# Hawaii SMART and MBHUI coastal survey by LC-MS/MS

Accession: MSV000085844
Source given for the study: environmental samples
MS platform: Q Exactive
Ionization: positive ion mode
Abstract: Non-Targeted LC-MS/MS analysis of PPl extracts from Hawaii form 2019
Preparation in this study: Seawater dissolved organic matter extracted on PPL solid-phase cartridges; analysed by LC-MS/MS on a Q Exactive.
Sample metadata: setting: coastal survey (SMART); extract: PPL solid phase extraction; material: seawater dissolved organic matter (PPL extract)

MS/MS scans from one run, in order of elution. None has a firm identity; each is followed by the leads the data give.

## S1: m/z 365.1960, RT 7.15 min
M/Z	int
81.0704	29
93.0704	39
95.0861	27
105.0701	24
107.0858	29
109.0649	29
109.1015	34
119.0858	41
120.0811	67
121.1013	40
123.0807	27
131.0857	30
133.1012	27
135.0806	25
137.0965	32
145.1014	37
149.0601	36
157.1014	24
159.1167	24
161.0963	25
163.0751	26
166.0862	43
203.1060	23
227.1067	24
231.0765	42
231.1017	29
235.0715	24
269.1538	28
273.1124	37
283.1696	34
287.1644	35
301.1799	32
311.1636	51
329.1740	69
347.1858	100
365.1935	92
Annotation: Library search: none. No formula scored well. Losses from the precursor: H2O to 347.1858, CH2O2 + H2O to 301.1799. Low-mass fragments fit 145.1014 C11H13+, 137.0965 C9H13O+, 131.0857 C10H11+, 121.1013 C9H13+, 120.0811 C8H10N+, 119.0858 C9H11+, 109.1015 C8H13+, 93.0704 C7H9+.

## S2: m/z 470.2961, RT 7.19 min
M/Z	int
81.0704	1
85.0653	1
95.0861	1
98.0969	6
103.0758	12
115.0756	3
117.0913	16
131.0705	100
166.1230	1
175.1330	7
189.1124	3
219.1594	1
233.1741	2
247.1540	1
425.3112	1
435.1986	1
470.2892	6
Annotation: Ion C21H44NO10+, likely [M+NH4]+ of C21H40O10; structure open.

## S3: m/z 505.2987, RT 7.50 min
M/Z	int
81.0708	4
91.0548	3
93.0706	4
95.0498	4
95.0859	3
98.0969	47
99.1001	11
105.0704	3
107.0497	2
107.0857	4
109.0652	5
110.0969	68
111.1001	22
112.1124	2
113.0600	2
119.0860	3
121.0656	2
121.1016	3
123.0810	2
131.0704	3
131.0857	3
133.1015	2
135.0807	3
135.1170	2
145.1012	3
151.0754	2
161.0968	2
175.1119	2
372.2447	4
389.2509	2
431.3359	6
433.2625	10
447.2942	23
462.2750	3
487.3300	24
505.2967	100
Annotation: Composition C23H46NaO10+; not identified further. This ion alone may not settle the call. Some main peaks are unassigned, so the spectrum may be mixed.

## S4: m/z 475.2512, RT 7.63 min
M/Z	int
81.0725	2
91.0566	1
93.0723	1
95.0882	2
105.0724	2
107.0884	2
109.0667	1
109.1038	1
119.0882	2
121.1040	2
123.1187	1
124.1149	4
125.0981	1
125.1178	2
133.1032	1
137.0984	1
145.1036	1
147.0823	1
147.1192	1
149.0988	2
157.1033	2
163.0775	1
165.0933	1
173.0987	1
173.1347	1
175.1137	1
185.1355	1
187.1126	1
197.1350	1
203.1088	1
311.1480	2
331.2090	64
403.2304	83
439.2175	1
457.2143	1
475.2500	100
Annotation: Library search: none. Formula candidates: C27H39O5S+ (score 0.62, explains 46%). If right, neutral C27H38O5S, [M+H]+.

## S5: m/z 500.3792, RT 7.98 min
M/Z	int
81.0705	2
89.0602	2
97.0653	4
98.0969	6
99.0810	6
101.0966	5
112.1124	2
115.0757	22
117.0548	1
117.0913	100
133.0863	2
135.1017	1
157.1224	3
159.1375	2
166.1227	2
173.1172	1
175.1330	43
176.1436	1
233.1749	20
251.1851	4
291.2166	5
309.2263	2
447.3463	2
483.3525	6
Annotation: [M+NH4]+ of C24H50O9, probably PPG (8), CC(O)COC(C)COC(C)COC(C)COC(C)COC(C)COC(C)COC(C)CO.
Ranked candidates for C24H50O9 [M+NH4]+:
- PPG (8), CC(O)COC(C)COC(C)COC(C)COC(C)COC(C)COC(C)COC(C)CO 77%
- OCCCOCCCOCCCOCCCOCCCOCCCOCCCOCCCO 5%
- CC(O)COC(C)COC(C)COC(C)COCC(C)OCC(C)OCC(C)OCC(C)O 4%
- not listed 14%

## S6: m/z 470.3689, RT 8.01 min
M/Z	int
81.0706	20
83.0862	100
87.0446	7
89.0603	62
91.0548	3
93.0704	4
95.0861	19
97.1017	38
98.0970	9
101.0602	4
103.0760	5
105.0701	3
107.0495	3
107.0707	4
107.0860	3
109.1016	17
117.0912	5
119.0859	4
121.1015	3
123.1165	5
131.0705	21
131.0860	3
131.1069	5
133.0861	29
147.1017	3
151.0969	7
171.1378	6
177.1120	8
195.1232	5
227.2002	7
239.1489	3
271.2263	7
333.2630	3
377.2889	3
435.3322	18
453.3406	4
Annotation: Ion C23H52NO8+, likely [M+NH4]+ of C23H48O8; structure open.

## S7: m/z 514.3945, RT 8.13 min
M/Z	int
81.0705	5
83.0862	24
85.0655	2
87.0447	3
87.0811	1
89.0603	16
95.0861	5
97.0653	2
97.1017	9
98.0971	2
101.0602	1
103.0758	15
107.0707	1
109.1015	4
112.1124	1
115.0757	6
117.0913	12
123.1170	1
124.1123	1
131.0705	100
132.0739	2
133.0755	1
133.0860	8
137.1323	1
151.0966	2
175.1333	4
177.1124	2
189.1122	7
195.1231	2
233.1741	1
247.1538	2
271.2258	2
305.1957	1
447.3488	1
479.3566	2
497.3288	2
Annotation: Ion C25H56NO9+, likely [M+NH4]+ of C25H52O9; structure open.

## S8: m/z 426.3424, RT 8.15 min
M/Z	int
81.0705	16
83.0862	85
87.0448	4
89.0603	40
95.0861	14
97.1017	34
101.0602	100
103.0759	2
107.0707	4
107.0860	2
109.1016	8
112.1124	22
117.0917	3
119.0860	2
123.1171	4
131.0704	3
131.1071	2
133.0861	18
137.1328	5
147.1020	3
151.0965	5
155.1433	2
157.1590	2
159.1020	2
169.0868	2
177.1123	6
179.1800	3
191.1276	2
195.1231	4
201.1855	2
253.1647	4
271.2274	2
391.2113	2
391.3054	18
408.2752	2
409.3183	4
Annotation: Ion formula probably C21H48NO7+.

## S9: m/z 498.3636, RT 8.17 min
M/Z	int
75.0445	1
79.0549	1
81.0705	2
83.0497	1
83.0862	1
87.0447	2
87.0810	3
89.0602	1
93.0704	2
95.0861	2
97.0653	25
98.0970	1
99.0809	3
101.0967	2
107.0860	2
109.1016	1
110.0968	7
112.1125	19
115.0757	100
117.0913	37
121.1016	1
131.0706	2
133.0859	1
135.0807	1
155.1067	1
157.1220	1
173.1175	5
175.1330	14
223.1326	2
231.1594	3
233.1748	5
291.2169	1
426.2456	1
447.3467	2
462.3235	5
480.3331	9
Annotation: Ion C24H52NO9+, likely [M+NH4]+ of C24H48O9; structure open. A better scan would help confirm this.

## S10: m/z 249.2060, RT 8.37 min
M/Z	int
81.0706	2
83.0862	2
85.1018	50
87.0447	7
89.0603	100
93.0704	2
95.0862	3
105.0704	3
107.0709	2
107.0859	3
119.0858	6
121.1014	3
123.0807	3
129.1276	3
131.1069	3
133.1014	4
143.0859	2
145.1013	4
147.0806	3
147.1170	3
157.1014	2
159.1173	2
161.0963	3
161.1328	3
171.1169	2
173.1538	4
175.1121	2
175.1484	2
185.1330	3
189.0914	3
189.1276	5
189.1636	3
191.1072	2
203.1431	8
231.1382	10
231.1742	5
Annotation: Ion C13H29O4+, likely [M+H]+ of C13H28O4; structure open.

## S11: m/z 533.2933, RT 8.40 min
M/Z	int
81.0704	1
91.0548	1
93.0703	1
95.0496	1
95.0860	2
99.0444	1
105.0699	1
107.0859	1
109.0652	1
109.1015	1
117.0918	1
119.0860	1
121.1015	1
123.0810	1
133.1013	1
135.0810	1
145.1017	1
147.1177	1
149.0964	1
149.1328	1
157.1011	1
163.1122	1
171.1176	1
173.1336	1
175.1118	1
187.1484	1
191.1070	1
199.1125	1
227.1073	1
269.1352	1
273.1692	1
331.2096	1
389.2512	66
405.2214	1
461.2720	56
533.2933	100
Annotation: Ion C24H46NaO11+, likely [M+Na]+ of C24H46O11; structure open.

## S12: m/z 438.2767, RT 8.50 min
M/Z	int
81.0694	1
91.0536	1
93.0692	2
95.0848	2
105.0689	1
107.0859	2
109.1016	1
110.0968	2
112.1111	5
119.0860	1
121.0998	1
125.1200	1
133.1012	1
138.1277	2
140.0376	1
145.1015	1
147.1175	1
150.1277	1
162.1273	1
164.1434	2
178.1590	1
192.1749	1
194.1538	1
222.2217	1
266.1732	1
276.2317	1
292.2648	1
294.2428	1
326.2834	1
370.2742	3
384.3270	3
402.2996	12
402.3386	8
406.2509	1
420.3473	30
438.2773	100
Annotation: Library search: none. No formula scored well. Low-mass fragments fit 164.1434 C11H18N+, 138.1277 C9H16N+, 110.0968 C7H12N+, 107.0859 C8H11+.

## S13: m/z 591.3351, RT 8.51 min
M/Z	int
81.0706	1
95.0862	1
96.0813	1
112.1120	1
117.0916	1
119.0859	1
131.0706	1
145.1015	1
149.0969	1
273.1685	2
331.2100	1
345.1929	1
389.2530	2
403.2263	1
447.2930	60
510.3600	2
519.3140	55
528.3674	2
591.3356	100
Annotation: Ion formula probably C27H52NaO12+.

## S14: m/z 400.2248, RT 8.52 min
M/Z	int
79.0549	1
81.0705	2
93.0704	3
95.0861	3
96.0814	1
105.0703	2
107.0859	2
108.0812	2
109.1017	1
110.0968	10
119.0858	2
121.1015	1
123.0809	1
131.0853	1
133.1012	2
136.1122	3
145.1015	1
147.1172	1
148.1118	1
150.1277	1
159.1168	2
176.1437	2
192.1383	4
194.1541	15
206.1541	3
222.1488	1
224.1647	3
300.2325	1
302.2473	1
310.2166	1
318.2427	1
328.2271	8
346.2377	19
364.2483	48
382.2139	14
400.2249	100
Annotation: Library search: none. Formula candidates: C21H35ClNO4+ (score 0.18, explains 100%). Losses from the precursor: HCl to 364.2483. Low-mass fragments fit 136.1122 C9H14N+, 110.0968 C7H12N+, 95.0861 C7H11+, 93.0704 C7H9+.

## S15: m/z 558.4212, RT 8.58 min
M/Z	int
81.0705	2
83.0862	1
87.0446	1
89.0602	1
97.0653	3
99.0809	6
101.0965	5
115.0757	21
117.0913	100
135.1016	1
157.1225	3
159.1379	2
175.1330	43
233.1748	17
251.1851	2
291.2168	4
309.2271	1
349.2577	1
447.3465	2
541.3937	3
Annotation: [M+NH4]+ of C27H56O10; best candidate, uncertain: PPG (9), CC(O)COC(C)COC(C)COC(C)COC(C)COC(C)COC(C)COC(C)COC(C)CO. Likely class: Organooxygen compounds.
Ranked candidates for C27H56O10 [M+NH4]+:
- PPG (9), CC(O)COC(C)COC(C)COC(C)COC(C)COC(C)COC(C)COC(C)COC(C)CO 67%
- not listed 33%

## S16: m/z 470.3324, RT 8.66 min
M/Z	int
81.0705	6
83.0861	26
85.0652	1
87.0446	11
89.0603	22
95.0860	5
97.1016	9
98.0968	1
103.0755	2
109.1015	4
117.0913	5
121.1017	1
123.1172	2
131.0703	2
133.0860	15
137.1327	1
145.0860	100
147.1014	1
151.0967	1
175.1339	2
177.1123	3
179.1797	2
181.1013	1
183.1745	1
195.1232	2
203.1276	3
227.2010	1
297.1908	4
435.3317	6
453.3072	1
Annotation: Ion formula probably C22H48NO9+. A better scan would help confirm this.
